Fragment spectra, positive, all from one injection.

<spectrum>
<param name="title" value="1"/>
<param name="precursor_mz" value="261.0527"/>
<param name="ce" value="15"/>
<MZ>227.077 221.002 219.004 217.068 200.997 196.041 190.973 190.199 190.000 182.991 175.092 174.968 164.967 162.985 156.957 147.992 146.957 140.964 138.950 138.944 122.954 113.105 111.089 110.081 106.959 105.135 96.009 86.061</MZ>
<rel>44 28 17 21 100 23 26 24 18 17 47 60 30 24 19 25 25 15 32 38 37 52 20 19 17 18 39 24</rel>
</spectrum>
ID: Precursor loses C3H6 to 219.004. Eluted at 629 s.

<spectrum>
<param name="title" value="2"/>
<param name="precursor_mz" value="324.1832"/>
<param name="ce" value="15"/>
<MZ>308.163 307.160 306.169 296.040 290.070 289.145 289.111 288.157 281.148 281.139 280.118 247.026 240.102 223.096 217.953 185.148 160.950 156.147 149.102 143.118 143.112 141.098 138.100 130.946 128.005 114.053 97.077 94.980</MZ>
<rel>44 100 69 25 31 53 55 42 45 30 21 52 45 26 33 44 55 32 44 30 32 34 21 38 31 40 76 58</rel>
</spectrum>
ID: Precursor loses H2O + NH3 to 289.145. Eluted at 627 s.

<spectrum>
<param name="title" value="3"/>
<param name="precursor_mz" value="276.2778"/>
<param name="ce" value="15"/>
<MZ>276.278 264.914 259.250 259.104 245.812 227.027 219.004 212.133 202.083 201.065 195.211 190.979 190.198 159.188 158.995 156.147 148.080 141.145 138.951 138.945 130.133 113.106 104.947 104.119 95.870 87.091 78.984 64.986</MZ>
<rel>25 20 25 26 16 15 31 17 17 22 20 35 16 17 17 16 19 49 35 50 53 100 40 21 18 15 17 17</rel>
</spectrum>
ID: Precursor loses NH3 to 259.250. Eluted at 630 s.

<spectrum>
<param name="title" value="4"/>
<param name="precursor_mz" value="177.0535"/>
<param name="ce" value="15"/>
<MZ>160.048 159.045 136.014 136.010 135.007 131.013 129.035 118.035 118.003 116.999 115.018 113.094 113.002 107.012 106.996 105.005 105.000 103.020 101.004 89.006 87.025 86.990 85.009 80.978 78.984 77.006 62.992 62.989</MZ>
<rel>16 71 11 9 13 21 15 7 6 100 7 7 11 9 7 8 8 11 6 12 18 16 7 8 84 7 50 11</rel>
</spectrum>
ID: Precursor loses C3H6 to 135.007, C2H6O to 131.013. Eluted at 628 s.

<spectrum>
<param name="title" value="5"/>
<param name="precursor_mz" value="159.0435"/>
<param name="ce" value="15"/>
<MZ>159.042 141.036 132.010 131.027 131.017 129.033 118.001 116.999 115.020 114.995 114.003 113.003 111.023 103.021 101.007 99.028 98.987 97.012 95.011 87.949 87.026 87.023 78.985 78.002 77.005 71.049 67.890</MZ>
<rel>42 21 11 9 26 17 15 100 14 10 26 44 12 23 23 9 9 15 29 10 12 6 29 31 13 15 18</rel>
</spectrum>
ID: Precursor loses CH2O to 129.033, C2H6O to 113.003. Eluted at 629 s.

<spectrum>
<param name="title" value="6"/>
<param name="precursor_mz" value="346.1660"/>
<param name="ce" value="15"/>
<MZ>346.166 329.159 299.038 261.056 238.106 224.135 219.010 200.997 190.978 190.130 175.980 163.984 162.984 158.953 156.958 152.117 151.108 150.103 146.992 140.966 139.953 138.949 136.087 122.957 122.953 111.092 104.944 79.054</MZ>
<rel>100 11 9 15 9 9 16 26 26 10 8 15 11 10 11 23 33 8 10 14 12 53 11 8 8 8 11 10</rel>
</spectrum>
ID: Unassigned. Eluted at 631 s.

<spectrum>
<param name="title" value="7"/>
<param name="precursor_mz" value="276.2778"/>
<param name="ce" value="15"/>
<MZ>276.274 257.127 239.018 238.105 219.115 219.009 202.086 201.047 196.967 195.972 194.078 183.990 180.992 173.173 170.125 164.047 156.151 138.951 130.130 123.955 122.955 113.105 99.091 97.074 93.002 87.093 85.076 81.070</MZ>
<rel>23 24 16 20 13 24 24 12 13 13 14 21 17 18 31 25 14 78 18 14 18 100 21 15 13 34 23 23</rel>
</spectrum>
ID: Unassigned. Eluted at 630 s.

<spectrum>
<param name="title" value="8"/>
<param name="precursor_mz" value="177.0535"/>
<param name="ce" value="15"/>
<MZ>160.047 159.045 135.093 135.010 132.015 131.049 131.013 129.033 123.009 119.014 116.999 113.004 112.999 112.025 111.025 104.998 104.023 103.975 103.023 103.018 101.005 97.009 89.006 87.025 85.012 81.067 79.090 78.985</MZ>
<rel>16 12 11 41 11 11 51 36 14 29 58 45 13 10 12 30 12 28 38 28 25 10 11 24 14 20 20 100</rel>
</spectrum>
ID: Precursor loses CH2O2 to 131.049. Eluted at 629 s.

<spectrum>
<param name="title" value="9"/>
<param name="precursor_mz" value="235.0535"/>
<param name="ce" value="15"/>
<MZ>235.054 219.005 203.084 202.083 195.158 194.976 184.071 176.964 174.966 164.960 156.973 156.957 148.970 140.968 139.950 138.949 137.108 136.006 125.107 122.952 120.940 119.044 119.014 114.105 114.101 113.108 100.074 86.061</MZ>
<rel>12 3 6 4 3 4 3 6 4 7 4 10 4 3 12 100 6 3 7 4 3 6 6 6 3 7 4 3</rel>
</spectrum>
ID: Unassigned. Eluted at 629 s.

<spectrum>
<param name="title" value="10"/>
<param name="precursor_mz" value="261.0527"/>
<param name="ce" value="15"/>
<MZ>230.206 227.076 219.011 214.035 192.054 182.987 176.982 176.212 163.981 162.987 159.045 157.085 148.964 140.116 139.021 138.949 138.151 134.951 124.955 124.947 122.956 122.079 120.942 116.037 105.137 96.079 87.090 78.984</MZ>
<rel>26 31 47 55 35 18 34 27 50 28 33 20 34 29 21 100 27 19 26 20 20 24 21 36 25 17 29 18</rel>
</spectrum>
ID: Unknown. Eluted at 628 s.

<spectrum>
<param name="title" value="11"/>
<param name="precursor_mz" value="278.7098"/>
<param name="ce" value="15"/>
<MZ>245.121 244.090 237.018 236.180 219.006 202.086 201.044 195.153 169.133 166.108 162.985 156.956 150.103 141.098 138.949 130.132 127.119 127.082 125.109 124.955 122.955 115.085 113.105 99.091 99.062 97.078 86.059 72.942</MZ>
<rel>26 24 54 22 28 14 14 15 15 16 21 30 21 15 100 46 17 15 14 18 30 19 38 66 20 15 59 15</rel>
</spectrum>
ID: Unassigned. The spectrum may be mixed. Eluted at 631 s.

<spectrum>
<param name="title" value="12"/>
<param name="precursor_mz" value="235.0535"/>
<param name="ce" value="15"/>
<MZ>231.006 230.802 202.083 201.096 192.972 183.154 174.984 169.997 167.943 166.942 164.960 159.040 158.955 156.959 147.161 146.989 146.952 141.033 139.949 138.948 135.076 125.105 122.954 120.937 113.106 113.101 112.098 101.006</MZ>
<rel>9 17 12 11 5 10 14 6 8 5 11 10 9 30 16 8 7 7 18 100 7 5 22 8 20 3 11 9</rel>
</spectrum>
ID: Unknown. Eluted at 628 s.

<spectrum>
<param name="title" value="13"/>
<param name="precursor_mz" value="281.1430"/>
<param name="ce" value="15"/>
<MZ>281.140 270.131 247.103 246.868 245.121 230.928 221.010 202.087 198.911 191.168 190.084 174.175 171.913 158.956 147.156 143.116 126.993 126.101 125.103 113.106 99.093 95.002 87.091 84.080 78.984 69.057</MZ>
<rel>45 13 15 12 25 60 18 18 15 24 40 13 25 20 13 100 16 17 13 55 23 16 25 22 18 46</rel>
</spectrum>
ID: Precursor loses 2 H2O to 245.121. Eluted at 627 s.

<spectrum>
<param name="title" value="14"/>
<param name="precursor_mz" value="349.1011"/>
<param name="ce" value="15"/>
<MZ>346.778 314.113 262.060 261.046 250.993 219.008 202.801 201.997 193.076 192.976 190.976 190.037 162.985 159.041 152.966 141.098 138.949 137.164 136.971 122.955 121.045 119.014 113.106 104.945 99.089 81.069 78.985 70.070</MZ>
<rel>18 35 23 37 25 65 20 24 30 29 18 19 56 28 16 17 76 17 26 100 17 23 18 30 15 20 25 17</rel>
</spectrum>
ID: No confident match or formula. Eluted at 630 s.

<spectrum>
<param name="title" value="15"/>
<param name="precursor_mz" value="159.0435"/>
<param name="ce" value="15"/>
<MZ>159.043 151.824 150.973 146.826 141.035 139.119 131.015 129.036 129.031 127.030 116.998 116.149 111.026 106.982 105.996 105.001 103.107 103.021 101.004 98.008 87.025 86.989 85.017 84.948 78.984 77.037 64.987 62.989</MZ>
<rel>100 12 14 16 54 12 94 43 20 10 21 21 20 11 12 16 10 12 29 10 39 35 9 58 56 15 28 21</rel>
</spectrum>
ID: Precursor loses C3H6 to 116.998. Eluted at 628 s.

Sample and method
MS platform: Waters SYNAPT G2-S
